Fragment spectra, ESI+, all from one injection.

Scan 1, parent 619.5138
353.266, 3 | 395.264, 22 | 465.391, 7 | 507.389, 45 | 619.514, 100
Likely inorganic or metal-containing ion. A better scan would help confirm this. Retention 1405 s.

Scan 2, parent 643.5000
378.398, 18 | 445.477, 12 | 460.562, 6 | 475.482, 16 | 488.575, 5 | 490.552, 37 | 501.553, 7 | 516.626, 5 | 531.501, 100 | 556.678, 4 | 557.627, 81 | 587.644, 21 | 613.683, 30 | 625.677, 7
Likely inorganic or metal-containing ion. A better scan would help confirm this. Retention 1406 s.

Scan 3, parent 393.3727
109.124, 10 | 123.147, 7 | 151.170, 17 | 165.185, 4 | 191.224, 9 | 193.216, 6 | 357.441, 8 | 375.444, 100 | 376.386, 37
Best ion formula, uncertain: C26H49O2+. A better scan would help confirm this. Much of the strong signal is not assigned to this ion. Retention 1408 s.

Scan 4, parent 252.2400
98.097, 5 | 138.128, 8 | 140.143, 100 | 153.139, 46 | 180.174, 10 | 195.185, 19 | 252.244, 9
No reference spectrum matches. Formula: undetermined. Retention 1412 s.

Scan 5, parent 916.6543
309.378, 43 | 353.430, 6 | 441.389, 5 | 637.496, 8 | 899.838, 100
Best ion formula, uncertain: C46H94NO16+. A better scan would help confirm this. Much of the strong signal is not assigned to this ion. Retention 1436 s.

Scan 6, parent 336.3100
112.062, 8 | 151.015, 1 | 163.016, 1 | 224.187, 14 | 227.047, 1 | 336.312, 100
Tentatively CC(C)(C)CC(C)(C)Nc1ncnc(NC(C)(C)CC(C)(C)C)n1 (C19H37N5, [M+H]+). Retention 1443 s.
Chance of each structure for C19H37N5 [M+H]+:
  CC(C)(C)CC(C)(C)Nc1ncnc(NC(C)(C)CC(C)(C)C)n1: 0.51
  2-N,4-N-bis(2-ethylhexyl)-1,3,5-triazine-2,4-diamine, CCCCC(CC)CNc1ncnc(NCC(CC)CCCC)n1: 0.06
  CCC(C)(C)C(C)(C)Nc1ncnc(NC(C)(C)C(C)(C)CC)n1: 0.03
  none of these: 0.40

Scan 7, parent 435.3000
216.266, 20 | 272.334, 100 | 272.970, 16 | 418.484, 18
Best ion formula, uncertain: C28H39N2O2+. Much of the strong signal is not assigned to this ion. Retention 1454 s.

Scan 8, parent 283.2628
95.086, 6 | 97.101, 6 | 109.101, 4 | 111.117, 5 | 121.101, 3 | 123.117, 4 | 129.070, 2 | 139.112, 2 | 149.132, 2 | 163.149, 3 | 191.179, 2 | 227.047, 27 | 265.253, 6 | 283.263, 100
C18H35O2+; most likely C18H34O2 as [M+H]+. No structure assigned. Retention 1454 s.

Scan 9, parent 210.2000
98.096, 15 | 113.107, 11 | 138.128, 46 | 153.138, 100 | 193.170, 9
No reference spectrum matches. Formula: undetermined. Retention 1454 s.

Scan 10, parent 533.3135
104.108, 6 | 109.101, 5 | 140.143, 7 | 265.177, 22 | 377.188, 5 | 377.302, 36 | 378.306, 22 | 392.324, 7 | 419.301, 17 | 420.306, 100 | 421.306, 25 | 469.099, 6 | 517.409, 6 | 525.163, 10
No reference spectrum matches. Formula: undetermined. By mass alone: 140.143 C9H18N+, 109.101 C8H13+, 104.108 C5H14NO+. Retention 1458 s.

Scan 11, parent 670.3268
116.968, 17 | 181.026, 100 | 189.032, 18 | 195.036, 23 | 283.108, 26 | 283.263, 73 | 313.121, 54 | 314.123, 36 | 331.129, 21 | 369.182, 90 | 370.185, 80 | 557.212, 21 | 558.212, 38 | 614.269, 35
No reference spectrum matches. Formula: undetermined. Precursor loses C4H8 to 614.269. Retention 1463 s.

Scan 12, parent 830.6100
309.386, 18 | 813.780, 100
Best ion formula, uncertain: C42H86NO14+. What was isolated is the M+2 isotope of that ion. Retention 1470 s.

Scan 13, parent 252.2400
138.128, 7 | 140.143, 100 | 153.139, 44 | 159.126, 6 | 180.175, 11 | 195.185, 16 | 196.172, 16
C15H30N3+; most likely C15H29N3 as [M+H]+. No structure assigned. Retention 1474 s.

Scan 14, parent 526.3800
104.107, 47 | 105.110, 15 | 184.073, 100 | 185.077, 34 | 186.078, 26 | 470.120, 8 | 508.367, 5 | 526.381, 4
Best ion formula, uncertain: C26H55NO7P+. What was isolated is the M+2 isotope of that ion. Retention 1478 s.

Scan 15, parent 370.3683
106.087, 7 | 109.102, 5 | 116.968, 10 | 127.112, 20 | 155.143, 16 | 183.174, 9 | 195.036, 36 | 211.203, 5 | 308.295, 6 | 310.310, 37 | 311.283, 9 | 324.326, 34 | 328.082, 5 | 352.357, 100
Best ion formula, uncertain: C23H48NO2+. Retention 1479 s.

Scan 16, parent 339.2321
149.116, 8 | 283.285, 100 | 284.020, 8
Ion formula C23H31O2+; adduct and structure open. A better scan would help confirm this. Much of the strong signal is not assigned to this ion. Retention 1482 s.

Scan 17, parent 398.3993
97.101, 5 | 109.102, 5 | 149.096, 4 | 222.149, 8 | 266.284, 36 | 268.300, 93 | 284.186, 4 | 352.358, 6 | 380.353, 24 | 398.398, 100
Best ion formula, uncertain: C25H52NO2+. A better scan would help confirm this. Retention 1484 s.

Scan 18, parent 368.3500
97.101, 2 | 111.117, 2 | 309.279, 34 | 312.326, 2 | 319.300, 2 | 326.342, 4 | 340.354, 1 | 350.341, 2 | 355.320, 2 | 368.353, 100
Best ion formula, uncertain: C23H46NO2+. Retention 1493 s.

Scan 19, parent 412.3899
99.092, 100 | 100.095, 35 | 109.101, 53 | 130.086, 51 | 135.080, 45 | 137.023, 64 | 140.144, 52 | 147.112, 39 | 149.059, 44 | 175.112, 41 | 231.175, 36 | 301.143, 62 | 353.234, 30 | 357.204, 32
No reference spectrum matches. Formula: undetermined. By mass alone: 147.112 C6H15N2O2+, 140.144 C9H18N+, 109.101 C8H13+, 99.092 C5H11N2+. Retention 1501 s.

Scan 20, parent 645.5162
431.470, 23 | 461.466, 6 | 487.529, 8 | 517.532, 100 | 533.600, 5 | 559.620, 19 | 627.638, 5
Likely inorganic or metal-containing ion. A better scan would help confirm this. Retention 1503 s.

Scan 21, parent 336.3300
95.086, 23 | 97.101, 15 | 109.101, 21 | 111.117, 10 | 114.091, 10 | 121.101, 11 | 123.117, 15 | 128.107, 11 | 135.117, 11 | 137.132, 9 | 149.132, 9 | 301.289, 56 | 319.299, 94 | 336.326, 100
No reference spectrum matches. Formula: undetermined. By mass alone: 135.117 C10H15+, 123.117 C9H15+, 121.101 C9H13+, 111.117 C8H15+, 109.101 C8H13+, 97.101 C7H13+, 95.086 C7H11+. Retention 1506 s.

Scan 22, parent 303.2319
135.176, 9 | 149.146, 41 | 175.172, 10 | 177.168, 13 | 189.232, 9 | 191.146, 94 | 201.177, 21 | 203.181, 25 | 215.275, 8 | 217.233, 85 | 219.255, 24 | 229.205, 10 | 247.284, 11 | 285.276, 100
Ion formula C20H31O2+; adduct and structure open. A better scan would help confirm this. Much of the strong signal is not assigned to this ion. Retention 1520 s.

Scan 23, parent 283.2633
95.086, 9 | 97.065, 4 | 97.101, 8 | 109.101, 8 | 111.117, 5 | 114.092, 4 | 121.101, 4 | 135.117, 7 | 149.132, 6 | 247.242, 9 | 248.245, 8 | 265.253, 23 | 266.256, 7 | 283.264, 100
C18H35O2+; most likely C18H34O2 as [M+H]+. No structure assigned. Retention 1521 s.

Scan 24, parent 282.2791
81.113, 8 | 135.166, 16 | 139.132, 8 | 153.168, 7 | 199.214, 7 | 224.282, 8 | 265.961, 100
Best ion formula, uncertain: C18H36NO+. Much of the strong signal is not assigned to this ion. Retention 1523 s.

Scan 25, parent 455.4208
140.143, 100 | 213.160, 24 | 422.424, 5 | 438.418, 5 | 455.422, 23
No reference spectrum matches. Candidate ion formulas, none certain: C27H55N2O3+ 0.39. By mass alone: 140.143 C9H18N+. Retention 1525 s.

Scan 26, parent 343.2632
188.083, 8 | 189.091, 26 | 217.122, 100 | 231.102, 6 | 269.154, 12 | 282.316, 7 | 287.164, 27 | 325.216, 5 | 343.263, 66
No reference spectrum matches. Candidate ion formulas, none certain: C23H35O2+ 0.32. Retention 1530 s.

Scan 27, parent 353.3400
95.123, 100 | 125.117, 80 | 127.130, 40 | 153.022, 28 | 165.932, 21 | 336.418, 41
Ion formula C23H45O2+; adduct and structure open. A better scan would help confirm this. Much of the strong signal is not assigned to this ion. Retention 1535 s.

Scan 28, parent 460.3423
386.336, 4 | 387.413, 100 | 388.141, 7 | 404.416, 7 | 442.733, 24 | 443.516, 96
Best ion formula, uncertain: C28H46NO4+. A better scan would help confirm this. Much of the strong signal is not assigned to this ion. Retention 1538 s.

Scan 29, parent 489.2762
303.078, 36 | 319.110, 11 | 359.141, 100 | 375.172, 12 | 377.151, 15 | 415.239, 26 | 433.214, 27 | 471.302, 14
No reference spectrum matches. Candidate ion formulas, none certain: C28H42O5P+ 0.21. Precursor loses C4H8 to 433.214. Retention 1538 s.

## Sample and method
Source: Homo sapiens
MS platform: LTQ Orbitrap Velos
Preparation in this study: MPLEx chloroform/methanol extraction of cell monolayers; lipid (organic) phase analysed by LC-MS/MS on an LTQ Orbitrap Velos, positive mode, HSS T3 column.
Time: 48 h
Method: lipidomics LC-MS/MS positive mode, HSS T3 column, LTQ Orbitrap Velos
Material: primary human airway epithelial cells
Treatment: icMERS-CoV infection
Dataset: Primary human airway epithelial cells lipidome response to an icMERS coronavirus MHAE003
